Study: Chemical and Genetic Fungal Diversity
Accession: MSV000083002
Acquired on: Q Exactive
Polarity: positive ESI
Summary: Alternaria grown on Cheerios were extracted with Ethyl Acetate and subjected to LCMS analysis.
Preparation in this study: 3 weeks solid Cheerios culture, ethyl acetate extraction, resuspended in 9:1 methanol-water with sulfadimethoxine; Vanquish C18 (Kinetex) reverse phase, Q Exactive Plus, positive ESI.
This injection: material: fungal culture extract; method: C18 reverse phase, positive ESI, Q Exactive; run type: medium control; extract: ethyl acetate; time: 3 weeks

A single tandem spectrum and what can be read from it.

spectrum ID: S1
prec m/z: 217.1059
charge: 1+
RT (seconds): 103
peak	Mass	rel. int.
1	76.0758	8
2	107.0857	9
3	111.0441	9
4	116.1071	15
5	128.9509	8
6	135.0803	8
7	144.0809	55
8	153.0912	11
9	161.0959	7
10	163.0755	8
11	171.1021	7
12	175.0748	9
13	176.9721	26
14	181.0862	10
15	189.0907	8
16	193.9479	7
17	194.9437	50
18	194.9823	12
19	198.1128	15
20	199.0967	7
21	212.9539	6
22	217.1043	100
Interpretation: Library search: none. Formula: undetermined. Fragments with one fitting formula: 171.1021 C9H15O3+, 153.0912 C9H13O2+, 111.0441 C6H7O2+, 107.0857 C8H11+, 76.0758 C3H10NO+.
